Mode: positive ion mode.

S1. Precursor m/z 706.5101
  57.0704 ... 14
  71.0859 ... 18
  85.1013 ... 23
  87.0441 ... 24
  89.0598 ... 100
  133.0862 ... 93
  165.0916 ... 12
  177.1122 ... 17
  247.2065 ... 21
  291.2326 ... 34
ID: Tentatively CCCCCCCCCc1ccc(OCCOCCOCCOCCOCCOCCOCCOCCOCCOCCOCC)cc1 or a related isomer (C37H68O11, [M+NH4]+). Eluted at 11.3 min.
Candidates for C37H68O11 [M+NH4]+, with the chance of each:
- 0.23 CCCCCCCCCc1ccc(OCCOCCOCCOCCOCCOCCOCCOCCOCCOCCOCC)cc1
- 0.04 CCCCCCCCCCCc1ccc(OCCOCCOCCOCCOCCOCCOCCOCCOCCOCCO)cc1 (in silico)
- 0.73 something else

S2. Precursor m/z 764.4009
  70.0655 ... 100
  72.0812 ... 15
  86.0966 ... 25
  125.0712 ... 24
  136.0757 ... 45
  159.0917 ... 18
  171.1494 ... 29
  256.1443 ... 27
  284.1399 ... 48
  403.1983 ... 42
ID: Fragments: 284.1399 C16H18N3O2+, 136.0757 C8H10NO+, 70.0655 C4H8N+. [M+H]+ of C39H53N7O9; probably CC(C)C(N)C(=O)NC(C(=O)NC(Cc1ccc(O)cc1)C(=O)N1CCCC1C(=O)NC(Cc1c[nH]c2ccccc12)C(=O)NC(C(=O)O)C(C)O)C(C)C or a near isomer. Class: Polypeptides. Eluted at 5.5 min.
Candidates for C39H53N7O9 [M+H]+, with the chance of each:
- 0.76 CC(C)C(N)C(=O)NC(C(=O)NC(Cc1ccc(O)cc1)C(=O)N1CCCC1C(=O)NC(Cc1c[nH]c2ccccc12)C(=O)NC(C(=O)O)C(C)O)C(C)C
- 0.24 something else

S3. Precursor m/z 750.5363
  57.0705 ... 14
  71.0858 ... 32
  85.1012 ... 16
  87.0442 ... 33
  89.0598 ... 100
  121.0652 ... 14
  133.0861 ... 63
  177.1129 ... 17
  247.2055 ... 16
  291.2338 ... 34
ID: Assigned ions: 133.0861 C6H13O3+, 89.0598 C4H9O2+, 87.0442 C4H7O2+. Best ion formula, uncertain: C39H76NO12+. Eluted at 11.3 min.
Candidates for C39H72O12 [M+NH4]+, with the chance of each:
- 0.13 CCCCCCCCCc1ccc(OCCOCCOCCOCCOCCOCCOCCOCCOCCOCCOCCOCC)cc1
- 0.87 something else

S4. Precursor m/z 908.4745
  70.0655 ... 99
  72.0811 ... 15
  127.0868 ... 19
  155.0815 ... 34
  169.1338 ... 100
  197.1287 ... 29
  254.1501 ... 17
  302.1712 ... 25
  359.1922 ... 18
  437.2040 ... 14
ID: By mass alone: 169.1338 C9H17N2O+, 155.0815 C7H11N2O2+, 127.0868 C6H11N2O+, 72.0811 C4H10N+, 70.0655 C4H8N+. Commonly read as 70.0655 (proline immonium), though other structures fit. Formula: undetermined. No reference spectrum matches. Eluted at 5.6 min.

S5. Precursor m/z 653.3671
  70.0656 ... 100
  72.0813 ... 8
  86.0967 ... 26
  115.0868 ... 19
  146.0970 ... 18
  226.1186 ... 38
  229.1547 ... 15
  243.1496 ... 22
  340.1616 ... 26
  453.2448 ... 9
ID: By mass alone: 146.0970 C10H12N+, 115.0868 C5H11N2O+, 86.0967 C5H12N+, 72.0813 C4H10N+, 70.0656 C4H8N+. Commonly read as 86.0967 (leucine or isoleucine immonium), 70.0656 (proline immonium), though other structures fit. Formula: undetermined. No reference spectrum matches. Eluted at 5.7 min.

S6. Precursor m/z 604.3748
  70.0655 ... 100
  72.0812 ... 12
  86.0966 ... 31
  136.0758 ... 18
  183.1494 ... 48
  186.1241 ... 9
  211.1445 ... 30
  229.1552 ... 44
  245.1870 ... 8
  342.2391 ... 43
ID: By mass alone: 136.0758 C8H10NO+, 86.0966 C5H12N+, 72.0812 C4H10N+, 70.0655 C4H8N+. Commonly read as 136.0758 (tyrosine immonium), 86.0966 (leucine or isoleucine immonium), 70.0655 (proline immonium), though other structures fit. Candidate ion formulas, none certain: C36H50N3O5+, score 0.36. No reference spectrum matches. Eluted at 5.6 min.

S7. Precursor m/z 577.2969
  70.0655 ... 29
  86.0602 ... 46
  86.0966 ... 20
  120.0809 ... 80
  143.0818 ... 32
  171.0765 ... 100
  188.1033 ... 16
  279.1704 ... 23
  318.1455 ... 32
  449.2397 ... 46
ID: Ion C27H41N6O8+, likely [M+H]+ of C27H40N6O8; structure open. This scan alone may not settle the call. Eluted at 4.6 min.

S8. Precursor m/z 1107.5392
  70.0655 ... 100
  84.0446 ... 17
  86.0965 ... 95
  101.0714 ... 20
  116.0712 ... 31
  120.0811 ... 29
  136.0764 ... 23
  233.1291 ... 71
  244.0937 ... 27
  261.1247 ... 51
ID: By mass alone: 120.0811 C8H10N+, 116.0712 C5H10NO2+, 101.0714 C4H9N2O+, 86.0965 C5H12N+, 84.0446 C4H6NO+, 70.0655 C4H8N+. Commonly read as 120.0811 (phenylalanine immonium), 86.0965 (leucine or isoleucine immonium), 84.0446 (glutamate or glutamine fragment), though other structures fit. Formula: undetermined. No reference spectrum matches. Eluted at 6.1 min.

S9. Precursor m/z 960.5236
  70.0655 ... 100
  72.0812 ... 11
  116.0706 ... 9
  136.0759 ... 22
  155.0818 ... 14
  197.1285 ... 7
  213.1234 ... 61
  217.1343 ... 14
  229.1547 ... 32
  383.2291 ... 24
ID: Best ion formula, uncertain: C49H70N9O11+. This scan alone may not settle the call. Eluted at 6.3 min.

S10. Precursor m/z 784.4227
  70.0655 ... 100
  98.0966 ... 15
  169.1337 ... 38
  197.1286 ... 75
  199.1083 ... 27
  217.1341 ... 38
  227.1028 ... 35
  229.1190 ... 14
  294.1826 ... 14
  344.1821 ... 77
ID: Fragments: 344.1821 C15H26N3O6+, 70.0655 C4H8N+. Best ion formula, uncertain: C39H58N7O10+. Eluted at 6.0 min.

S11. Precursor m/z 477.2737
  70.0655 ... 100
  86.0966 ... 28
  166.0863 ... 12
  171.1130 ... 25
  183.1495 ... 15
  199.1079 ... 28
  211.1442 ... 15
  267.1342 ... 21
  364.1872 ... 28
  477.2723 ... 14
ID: Best ion formula, uncertain: C21H41N4O6S+. This spectrum alone may not be enough to confirm it. Eluted at 4.8 min.

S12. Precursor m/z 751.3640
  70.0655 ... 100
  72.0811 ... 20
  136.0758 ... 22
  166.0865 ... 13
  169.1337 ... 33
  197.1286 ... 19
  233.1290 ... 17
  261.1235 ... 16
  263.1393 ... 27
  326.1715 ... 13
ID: Tentatively CC(C)C(NC(=O)C1CCCN1C(=O)C(N)Cc1ccc(O)cc1)C(=O)NC(CCC(=O)O)C(=O)N1CCCC1C(=O)NC(Cc1ccccc1)C(=O)O or a related isomer (C38H50N6O10, [M+H]+). Class: Carboxylic acids and derivatives. Eluted at 5.2 min.
Candidates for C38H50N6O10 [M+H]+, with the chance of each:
- 0.63 CC(C)C(NC(=O)C1CCCN1C(=O)C(N)Cc1ccc(O)cc1)C(=O)NC(CCC(=O)O)C(=O)N1CCCC1C(=O)NC(Cc1ccccc1)C(=O)O
- 0.37 something else

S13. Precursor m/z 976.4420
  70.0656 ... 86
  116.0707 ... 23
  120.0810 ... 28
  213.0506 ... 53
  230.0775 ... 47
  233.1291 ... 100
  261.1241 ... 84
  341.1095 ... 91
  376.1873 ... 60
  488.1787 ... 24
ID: Main product ions: 341.1095 C13H17N4O7+, 233.1291 C13H17N2O2+. Best ion formula, uncertain: C47H62N9O14+. Class: Polypeptides. Eluted at 6.7 min.

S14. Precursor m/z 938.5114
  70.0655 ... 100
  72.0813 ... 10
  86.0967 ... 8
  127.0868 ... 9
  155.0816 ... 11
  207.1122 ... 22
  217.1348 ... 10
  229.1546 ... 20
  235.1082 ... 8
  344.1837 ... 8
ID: By mass alone: 155.0816 C7H11N2O2+, 127.0868 C6H11N2O+, 86.0967 C5H12N+, 72.0813 C4H10N+, 70.0655 C4H8N+. Commonly read as 70.0655 (proline immonium), though other structures fit. Formula: undetermined. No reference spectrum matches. Eluted at 6.5 min.

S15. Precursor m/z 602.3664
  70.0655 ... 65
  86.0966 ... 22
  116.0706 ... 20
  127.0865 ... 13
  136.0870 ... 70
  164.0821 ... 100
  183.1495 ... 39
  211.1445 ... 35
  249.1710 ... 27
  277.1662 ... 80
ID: By mass alone: 136.0870 C7H10N3+, 127.0865 C6H11N2O+, 116.0706 C5H10NO2+, 86.0966 C5H12N+, 70.0655 C4H8N+. Commonly read as 86.0966 (leucine or isoleucine immonium), 70.0655 (proline immonium), though other structures fit. Formula: undetermined. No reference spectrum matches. Eluted at 5.1 min.

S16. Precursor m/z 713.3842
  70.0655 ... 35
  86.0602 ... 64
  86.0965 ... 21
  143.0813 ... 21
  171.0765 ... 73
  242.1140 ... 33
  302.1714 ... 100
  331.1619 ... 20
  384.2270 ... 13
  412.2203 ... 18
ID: By mass alone: 171.0765 C7H11N2O3+, 143.0813 C6H11N2O2+, 86.0965 C5H12N+, 86.0602 C4H8NO+, 70.0655 C4H8N+. Commonly read as 86.0965 (leucine or isoleucine immonium), 70.0655 (proline immonium), though other structures fit. Formula: undetermined. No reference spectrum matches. Eluted at 4.5 min.

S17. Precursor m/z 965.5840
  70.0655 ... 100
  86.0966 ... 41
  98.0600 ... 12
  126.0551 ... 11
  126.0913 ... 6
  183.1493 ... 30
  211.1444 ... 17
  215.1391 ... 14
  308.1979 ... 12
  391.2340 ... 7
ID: By mass alone: 126.0913 C7H12NO+, 126.0551 C6H8NO2+, 98.0600 C5H8NO+, 86.0966 C5H12N+, 70.0655 C4H8N+. Commonly read as 86.0966 (leucine or isoleucine immonium), 70.0655 (proline immonium), though other structures fit. Formula: undetermined. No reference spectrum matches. Eluted at 5.2 min.

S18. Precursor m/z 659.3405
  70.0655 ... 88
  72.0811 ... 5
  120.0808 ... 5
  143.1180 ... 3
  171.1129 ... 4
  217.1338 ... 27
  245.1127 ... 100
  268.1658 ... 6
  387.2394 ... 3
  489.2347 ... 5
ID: Peaks explained: 245.1127 C10H17N2O5+, 70.0655 C4H8N+. Tentatively CC(NC(=O)C(N)C(C)C)C(=O)N1CCCC1C(=O)NC(Cc1ccccc1)C(=O)N1CCCC1C(=O)NC(CCC(=O)O)C(=O)O or a related isomer (C32H46N6O9, [M+H]+). Class: Carboxylic acids and derivatives. Eluted at 4.5 min.
Candidates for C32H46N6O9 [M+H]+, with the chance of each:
- 0.65 CC(NC(=O)C(N)C(C)C)C(=O)N1CCCC1C(=O)NC(Cc1ccccc1)C(=O)N1CCCC1C(=O)NC(CCC(=O)O)C(=O)O
- 0.35 something else

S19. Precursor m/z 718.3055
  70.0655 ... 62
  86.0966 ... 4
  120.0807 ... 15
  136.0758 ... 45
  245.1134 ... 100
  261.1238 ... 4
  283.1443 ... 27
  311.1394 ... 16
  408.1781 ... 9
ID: By mass alone: 136.0758 C8H10NO+, 120.0807 C8H10N+, 70.0655 C4H8N+. Commonly read as 136.0758 (tyrosine immonium), 70.0655 (proline immonium), though other structures fit. Formula: undetermined. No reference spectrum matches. Eluted at 4.7 min.

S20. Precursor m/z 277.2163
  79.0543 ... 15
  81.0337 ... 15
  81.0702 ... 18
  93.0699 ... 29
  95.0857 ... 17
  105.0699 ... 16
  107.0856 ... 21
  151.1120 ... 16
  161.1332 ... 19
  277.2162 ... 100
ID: Fragment formulas: 161.1332 C12H17+, 151.1120 C10H15O+, 107.0856 C8H11+, 95.0857 C7H11+, 93.0699 C7H9+, 81.0702 C6H9+. Tentatively the lipid FA 18:3;O (C18H30O3, [M+H-H2O]+). Eluted at 11.3 min.

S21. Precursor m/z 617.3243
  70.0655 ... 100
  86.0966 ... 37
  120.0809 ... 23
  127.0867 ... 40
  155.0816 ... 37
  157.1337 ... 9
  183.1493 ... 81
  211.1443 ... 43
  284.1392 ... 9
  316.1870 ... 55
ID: By mass alone: 157.1337 C8H17N2O+, 155.0816 C7H11N2O2+, 127.0867 C6H11N2O+, 120.0809 C8H10N+, 86.0966 C5H12N+, 70.0655 C4H8N+. Commonly read as 120.0809 (phenylalanine immonium), 86.0966 (leucine or isoleucine immonium), 70.0655 (proline immonium), though other structures fit. Candidate ion formulas, none certain: C24H49N4O14+, score 0.15. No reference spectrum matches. Eluted at 4.8 min.

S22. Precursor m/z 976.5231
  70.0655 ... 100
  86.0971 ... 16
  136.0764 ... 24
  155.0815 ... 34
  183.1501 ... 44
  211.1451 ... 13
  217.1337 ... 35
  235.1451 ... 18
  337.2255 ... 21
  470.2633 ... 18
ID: By mass alone: 155.0815 C7H11N2O2+, 70.0655 C4H8N+. Commonly read as 70.0655 (proline immonium), though other structures fit. Formula: undetermined. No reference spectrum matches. Eluted at 5.9 min.

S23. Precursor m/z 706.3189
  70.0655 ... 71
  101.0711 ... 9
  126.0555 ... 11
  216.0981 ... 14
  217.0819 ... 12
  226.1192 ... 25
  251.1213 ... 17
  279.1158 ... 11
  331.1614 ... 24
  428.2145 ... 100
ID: By mass alone: 126.0555 C6H8NO2+, 101.0711 C4H9N2O+, 70.0655 C4H8N+. Commonly read as 70.0655 (proline immonium), though other structures fit. Formula: undetermined. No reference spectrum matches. Eluted at 4.3 min.

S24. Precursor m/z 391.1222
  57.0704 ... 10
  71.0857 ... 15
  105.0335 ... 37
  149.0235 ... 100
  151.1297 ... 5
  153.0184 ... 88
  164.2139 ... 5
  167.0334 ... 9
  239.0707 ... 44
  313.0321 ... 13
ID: By mass alone: 71.0857 C5H11+, 57.0704 C4H9+. Formula: undetermined. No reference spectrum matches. Eluted at 8.3 min.

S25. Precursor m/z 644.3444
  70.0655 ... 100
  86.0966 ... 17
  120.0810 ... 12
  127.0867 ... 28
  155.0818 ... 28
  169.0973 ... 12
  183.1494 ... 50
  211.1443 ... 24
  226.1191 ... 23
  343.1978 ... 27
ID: By mass alone: 169.0973 C8H13N2O2+, 155.0818 C7H11N2O2+, 127.0867 C6H11N2O+, 120.0810 C8H10N+, 86.0966 C5H12N+, 70.0655 C4H8N+. Commonly read as 86.0966 (leucine or isoleucine immonium), 70.0655 (proline immonium), though other structures fit. Candidate ion formulas, none certain: C36H46N5O6+, score 0.10. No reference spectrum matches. Eluted at 4.8 min.

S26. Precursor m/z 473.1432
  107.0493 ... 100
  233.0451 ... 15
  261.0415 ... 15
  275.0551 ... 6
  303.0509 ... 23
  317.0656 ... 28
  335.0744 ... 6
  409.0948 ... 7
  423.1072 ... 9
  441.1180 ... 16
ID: Losses from the precursor: CH4O to 441.1180. Peaks explained: 317.0656 C16H13O7+, 303.0509 C15H11O7+, 107.0493 C7H7O+. Best ion formula, uncertain: C24H25O10+. Eluted at 8.9 min.

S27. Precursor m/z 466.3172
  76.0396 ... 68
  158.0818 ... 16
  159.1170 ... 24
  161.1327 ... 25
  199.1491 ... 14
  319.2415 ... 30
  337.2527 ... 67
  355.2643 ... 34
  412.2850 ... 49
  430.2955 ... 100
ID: Losses from the precursor: 2 H2O to 430.2955, 3 H2O to 412.2850. Tentatively glycohyocholic acid, CC(CCC(=O)NCC(=O)O)C1CCC2C3C(O)C(O)C4CC(O)CCC4(C)C3CCC12C (C26H43NO6, [M+H]+). Class: Steroids and steroid derivatives. Eluted at 8.2 min.
Candidates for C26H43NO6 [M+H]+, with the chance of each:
- 0.68 glycohyocholic acid, CC(CCC(=O)NCC(=O)O)C1CCC2C3C(O)C(O)C4CC(O)CCC4(C)C3CCC12C
- 0.32 something else

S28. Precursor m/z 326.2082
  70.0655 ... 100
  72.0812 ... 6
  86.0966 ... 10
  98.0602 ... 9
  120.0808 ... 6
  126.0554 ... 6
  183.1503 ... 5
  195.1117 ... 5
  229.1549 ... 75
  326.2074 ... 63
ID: Peaks explained: 229.1549 C11H21N2O3+, 70.0655 C4H8N+. Tentatively Pro-Pro-Ile, CCC(C)C(NC(=O)C1CCCN1C(=O)C1CCCN1)C(=O)O or a related isomer (C16H27N3O4, [M+H]+). Class: Polypeptides. Eluted at 5.5 min.
Candidates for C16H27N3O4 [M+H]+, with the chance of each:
- 0.10 Pro-Pro-Ile, CCC(C)C(NC(=O)C1CCCN1C(=O)C1CCCN1)C(=O)O
- 0.08 Pro-Pro-Leu, CC(C)CC(NC(=O)C1CCCN1C(=O)C1CCCN1)C(=O)O
- 0.82 something else

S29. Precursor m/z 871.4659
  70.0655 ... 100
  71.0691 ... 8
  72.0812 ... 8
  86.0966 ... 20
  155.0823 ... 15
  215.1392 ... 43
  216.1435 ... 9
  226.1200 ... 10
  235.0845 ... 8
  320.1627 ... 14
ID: By mass alone: 86.0966 C5H12N+, 72.0812 C4H10N+, 70.0655 C4H8N+. Commonly read as 86.0966 (leucine or isoleucine immonium), 70.0655 (proline immonium), though other structures fit. Formula: undetermined. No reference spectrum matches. Eluted at 5.7 min.

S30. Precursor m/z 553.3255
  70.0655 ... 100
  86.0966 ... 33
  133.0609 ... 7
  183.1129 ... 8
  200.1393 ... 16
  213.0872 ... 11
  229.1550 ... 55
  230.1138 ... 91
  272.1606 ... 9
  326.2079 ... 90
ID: By mass alone: 86.0966 C5H12N+, 70.0655 C4H8N+. Commonly read as 86.0966 (leucine or isoleucine immonium), 70.0655 (proline immonium), though other structures fit. Formula: undetermined. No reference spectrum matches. Eluted at 4.8 min.

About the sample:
Source: Flavonifractor plautii
MS platform: Q Exactive
Method: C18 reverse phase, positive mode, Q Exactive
Setting: anaerobic culture
Extract: methanol-water (1:1)
Time: 120 h
Medium: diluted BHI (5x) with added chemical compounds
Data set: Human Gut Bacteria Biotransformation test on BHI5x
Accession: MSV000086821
